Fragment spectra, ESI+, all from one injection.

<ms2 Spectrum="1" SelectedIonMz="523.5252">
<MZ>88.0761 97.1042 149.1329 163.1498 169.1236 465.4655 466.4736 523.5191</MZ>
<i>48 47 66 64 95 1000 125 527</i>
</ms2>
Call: Ion formula probably C33H67N2O2+. Another ion of the same compound would help confirm this. RT = 18.9 min.
Fragment ions: 523.5191 precursor | 465.4655 C31H61O2+ loss of C2H6N2 | 169.1236 C10H17O2+ | 163.1498 C12H19+ | 88.0761 C4H10NO+

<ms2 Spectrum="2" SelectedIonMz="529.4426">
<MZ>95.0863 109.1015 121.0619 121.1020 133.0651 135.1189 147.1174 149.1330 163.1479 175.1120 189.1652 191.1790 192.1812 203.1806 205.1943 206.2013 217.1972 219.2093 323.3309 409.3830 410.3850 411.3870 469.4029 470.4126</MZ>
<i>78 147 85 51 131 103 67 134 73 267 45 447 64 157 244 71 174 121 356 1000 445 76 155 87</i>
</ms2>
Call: Small ions: 95.0863 C7H11+. RT = 18.9 min

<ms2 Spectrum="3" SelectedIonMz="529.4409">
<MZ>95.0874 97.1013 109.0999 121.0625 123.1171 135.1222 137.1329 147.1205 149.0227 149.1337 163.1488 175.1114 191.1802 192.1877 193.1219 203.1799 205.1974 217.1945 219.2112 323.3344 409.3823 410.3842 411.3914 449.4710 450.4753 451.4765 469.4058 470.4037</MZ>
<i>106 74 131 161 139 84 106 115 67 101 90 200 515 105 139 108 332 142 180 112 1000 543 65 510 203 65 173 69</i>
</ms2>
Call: Neutral losses: HPO3 to 449.4710. Small ions: 163.1488 C12H19+, 97.1013 C7H13+, 95.0874 C7H11+. RT = 19.0 min

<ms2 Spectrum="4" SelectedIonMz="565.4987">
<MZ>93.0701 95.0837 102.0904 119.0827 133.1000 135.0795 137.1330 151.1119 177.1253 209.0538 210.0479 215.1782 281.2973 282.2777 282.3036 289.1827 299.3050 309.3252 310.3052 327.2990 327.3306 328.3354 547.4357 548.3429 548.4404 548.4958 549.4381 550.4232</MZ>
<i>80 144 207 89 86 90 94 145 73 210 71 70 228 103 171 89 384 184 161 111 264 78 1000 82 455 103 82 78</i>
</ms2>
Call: Small ions: 137.1330 C10H17+. RT = 19.0 min

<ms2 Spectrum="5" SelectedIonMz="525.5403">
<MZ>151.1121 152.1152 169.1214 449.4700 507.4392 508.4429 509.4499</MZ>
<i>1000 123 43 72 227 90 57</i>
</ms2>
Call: Ion formula probably C33H69N2O2+. Another ion of the same compound would help confirm this. RT = 19.0 min.
Fragment ions: 449.4700 C31H61O+ loss of C2H8N2O | 169.1214 C10H17O2+ | 151.1121 C10H15O+

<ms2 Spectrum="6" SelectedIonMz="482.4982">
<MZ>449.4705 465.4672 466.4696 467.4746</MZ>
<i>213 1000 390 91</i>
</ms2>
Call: Likely formula C31H60O2 ([M+NH4]+, ion C31H64NO2+). RT = 18.8 min.
Fragment ions: 465.4672 C31H61O2+ loss of NH3
Ranked candidates for C31H60O2 [M+NH4]+: 12,14-Hentriacontanedione, CCCCCCCCCCCCCCCCCC(=O)CC(=O)CCCCCCCCCCC 8% | hentriacontane-2,20-dione, CCCCCCCCCCCC(=O)CCCCCCCCCCCCCCCCCC(C)=O 5% | hentriacontane-2,18-dione, CCCCCCCCCCCCCC(=O)CCCCCCCCCCCCCCCC(C)=O 3% | not listed 84%

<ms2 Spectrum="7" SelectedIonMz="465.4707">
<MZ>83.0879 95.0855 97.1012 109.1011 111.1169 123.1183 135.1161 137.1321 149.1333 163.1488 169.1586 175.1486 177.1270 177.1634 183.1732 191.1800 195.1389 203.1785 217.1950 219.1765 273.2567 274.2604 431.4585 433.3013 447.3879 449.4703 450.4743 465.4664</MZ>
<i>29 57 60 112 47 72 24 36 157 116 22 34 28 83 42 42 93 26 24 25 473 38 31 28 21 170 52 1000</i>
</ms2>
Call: Ion formula probably C31H61O2+. Another ion of the same compound would help confirm this. RT = 18.8 min

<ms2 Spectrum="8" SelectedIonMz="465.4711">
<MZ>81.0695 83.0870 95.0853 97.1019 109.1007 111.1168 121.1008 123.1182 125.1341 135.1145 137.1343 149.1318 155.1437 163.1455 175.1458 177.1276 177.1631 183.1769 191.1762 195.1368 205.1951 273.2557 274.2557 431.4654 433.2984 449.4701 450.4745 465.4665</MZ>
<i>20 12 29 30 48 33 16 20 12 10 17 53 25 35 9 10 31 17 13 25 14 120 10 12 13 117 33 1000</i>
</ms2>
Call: Ion formula probably C31H61O2+. Another ion of the same compound would help confirm this. RT = 18.7 min

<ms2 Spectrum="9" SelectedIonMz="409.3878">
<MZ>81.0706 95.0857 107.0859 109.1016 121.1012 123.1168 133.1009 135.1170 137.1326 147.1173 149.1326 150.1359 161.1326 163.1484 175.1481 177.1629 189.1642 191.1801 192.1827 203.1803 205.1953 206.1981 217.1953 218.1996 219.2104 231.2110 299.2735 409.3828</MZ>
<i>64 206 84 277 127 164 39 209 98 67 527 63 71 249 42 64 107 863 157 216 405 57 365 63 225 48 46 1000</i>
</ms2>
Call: Ion formula probably C30H49+. This scan alone may not settle the call. RT = 18.9 min.
Fragment ions: 409.3828 precursor | 299.2735 C22H35+ loss of C8H14 | 231.2110 C17H27+ loss of C13H22 | 219.2104 C16H27+ loss of C14H22 | 217.1953 C16H25+ loss of C14H24 | 205.1953 C15H25+ | 203.1803 C15H23+ | 191.1801 C14H23+ | 189.1642 C14H21+ | 177.1629 C13H21+ | 175.1481 C13H19+ | 163.1484 C12H19+ | 161.1326 C12H17+ | 137.1326 C10H17+ | 135.1170 C10H15+ | 133.1009 C10H13+ | 109.1016 C8H13+ | 107.0859 C8H11+ | 95.0857 C7H11+ | 81.0706 C6H9+

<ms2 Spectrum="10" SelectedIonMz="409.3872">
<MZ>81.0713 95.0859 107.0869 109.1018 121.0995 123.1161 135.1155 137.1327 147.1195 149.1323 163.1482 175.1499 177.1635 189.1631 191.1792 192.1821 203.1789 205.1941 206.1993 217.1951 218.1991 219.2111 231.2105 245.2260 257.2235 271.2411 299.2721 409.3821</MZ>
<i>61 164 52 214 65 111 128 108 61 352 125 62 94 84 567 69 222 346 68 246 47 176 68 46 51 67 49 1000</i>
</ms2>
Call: Tentative formulas, best first: C30H49+ (score 0.36, explains 93%); C27H53S+ (score 0.29, explains 86%). Small ions: 109.1018 C8H13+, 107.0869 C8H11+, 81.0713 C6H9+. RT = 18.7 min

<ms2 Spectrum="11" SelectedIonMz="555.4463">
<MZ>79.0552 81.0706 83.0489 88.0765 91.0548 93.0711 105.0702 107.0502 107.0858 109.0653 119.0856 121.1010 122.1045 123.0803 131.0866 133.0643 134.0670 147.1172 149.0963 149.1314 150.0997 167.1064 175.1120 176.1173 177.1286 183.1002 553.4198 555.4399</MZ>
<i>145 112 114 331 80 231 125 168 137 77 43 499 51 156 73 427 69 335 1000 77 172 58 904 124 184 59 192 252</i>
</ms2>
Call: Small ions: 93.0711 C7H9+, 88.0765 C4H10NO+, 81.0706 C6H9+, 79.0552 C6H7+. RT = 18.7 min

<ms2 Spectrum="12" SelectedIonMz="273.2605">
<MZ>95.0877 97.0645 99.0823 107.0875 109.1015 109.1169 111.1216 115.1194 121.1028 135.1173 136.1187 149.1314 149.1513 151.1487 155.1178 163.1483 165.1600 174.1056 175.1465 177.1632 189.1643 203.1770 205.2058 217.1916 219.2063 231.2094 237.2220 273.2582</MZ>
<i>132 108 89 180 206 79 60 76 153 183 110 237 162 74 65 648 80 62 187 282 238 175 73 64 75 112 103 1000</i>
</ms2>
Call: Ion formula probably C20H33+. This scan alone may not settle the call. RT = 18.8 min.
Fragment ions: 273.2582 precursor | 231.2094 C17H27+ loss of C3H6 | 189.1643 C14H21+ loss of C6H12 | 177.1632 C13H21+ loss of C7H12 | 175.1465 C13H19+ loss of C7H14 | 163.1483 C12H19+ loss of C8H14 | 151.1487 C11H19+ loss of C9H14 | 135.1173 C10H15+ loss of C10H18 | 109.1015 C8H13+ loss of C12H20

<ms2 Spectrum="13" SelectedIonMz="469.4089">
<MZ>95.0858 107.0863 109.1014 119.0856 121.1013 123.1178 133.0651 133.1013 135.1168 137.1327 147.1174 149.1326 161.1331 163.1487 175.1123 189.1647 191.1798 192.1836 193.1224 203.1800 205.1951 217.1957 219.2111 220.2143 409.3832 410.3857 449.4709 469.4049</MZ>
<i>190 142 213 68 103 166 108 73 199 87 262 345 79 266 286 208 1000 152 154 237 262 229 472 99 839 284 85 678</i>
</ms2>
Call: Likely formula C32H52O2 ([M+H]+, ion C32H53O2+). RT = 18.9 min.
Fragment ions: 469.4049 precursor | 409.3832 C30H49+ loss of C2H4O2 | 219.2111 C16H27+ | 217.1957 C16H25+ | 205.1951 C15H25+ | 203.1800 C15H23+ | 193.1224 C12H17O2+ | 191.1798 C14H23+ | 189.1647 C14H21+ | 175.1123 C12H15O+ | 163.1487 C12H19+ | 161.1331 C12H17+ | 137.1327 C10H17+ | 135.1168 C10H15+ | 133.1013 C10H13+ | 133.0651 C9H9O+ | 119.0856 C9H11+ | 109.1014 C8H13+ | 107.0863 C8H11+ | 95.0858 C7H11+
Ranked candidates for C32H52O2 [M+H]+: beta-amyrin acetate, CC(=O)OC1CCC2(C)C(CCC3(C)C2CC=C2C4CC(C)(C)CCC4(C)CCC23C)C1(C)C 7% | CC(=O)OC1CCC2(C)C(CCC3(C)C2CC=C2C4C(C)C(C)CCC4(C)CCC23C)C1(C)C 7% | not listed 86%

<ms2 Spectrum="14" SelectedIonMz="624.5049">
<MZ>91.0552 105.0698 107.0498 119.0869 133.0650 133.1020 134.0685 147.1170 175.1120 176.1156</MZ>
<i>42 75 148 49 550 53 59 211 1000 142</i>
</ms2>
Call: Ion formula probably C40H66NO4+. RT = 18.9 min.
Fragment ions: 175.1120 C12H15O+ | 133.1020 C10H13+ | 133.0650 C9H9O+ | 119.0869 C9H11+ | 107.0498 C7H7O+ | 105.0698 C8H9+ | 91.0552 C7H7+

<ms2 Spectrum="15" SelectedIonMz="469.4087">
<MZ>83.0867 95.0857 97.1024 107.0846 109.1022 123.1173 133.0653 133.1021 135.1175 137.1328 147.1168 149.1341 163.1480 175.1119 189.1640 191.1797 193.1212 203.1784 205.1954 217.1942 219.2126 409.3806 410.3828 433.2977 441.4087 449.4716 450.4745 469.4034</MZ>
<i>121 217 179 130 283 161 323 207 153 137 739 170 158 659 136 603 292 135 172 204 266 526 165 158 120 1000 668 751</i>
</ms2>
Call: Likely formula C32H52O2 ([M+H]+, ion C32H53O2+). This scan alone may not settle the call. RT = 19.0 min.
Fragment ions: 469.4034 precursor | 441.4087 C31H53O+ loss of CO | 409.3806 C30H49+ loss of C2H4O2 | 219.2126 C16H27+ | 217.1942 C16H25+ | 205.1954 C15H25+ | 203.1784 C15H23+ | 193.1212 C12H17O2+ | 191.1797 C14H23+ | 189.1640 C14H21+ | 175.1119 C12H15O+ | 163.1480 C12H19+ | 137.1328 C10H17+ | 135.1175 C10H15+ | 133.1021 C10H13+ | 133.0653 C9H9O+ | 109.1022 C8H13+ | 107.0846 C8H11+ | 97.1024 C7H13+ | 95.0857 C7H11+ | 83.0867 C6H11+
Ranked candidates for C32H52O2 [M+H]+: taraxasterol acetate, C=C1CCC2(C)CCC3(C)C(CCC4C5(C)CCC(OC(C)=O)C(C)(C)C5CCC43C)C2C1C 10% | beta-amyrin acetate, CC(=O)OC1CCC2(C)C(CCC3(C)C2CC=C2C4CC(C)(C)CCC4(C)CCC23C)C1(C)C 5% | not listed 85%

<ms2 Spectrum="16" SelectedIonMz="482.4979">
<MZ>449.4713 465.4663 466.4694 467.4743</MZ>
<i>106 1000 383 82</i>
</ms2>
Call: Likely formula C31H60O2 ([M+NH4]+, ion C31H64NO2+). RT = 18.8 min.
Fragment ions: 465.4663 C31H61O2+ loss of NH3
Ranked candidates for C31H60O2 [M+NH4]+: 12,14-Hentriacontanedione, CCCCCCCCCCCCCCCCCC(=O)CC(=O)CCCCCCCCCCC 8% | hentriacontane-2,20-dione, CCCCCCCCCCCC(=O)CCCCCCCCCCCCCCCCCC(C)=O 5% | hentriacontane-2,18-dione, CCCCCCCCCCCCCC(=O)CCCCCCCCCCCCCCCC(C)=O 3% | not listed 84%

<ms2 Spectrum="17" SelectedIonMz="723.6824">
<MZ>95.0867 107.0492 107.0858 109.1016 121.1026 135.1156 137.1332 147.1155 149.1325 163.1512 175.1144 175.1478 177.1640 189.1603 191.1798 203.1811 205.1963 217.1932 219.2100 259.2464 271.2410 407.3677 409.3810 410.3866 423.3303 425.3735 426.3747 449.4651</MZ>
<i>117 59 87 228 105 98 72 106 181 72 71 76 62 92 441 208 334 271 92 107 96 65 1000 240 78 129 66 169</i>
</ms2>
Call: Small ions: 137.1332 C10H17+, 95.0867 C7H11+. RT = 18.8 min

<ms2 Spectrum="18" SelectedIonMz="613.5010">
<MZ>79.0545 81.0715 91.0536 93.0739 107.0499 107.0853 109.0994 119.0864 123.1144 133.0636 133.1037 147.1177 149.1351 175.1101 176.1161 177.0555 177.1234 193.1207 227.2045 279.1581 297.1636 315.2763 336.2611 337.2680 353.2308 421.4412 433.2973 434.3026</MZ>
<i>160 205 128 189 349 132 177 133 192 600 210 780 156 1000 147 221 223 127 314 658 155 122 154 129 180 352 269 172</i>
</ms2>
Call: Small ions: 81.0715 C6H9+. RT = 18.8 min

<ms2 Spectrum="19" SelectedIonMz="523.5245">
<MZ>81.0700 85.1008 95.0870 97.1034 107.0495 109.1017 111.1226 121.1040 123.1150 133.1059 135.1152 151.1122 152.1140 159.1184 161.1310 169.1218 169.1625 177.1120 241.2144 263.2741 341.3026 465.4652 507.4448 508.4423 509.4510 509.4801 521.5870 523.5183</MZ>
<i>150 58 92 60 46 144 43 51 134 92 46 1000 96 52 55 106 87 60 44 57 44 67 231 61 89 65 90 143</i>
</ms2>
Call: Small ions: 109.1017 C8H13+, 95.0870 C7H11+, 85.1008 C6H13+. RT = 19.0 min

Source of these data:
Sample origin: Euphorbia hyssopifolia
Instrument: Maxis II q-TOF
Preparation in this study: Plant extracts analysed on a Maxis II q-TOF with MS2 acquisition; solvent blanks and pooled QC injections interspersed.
Material: stem
Project: Various plant parts
Repository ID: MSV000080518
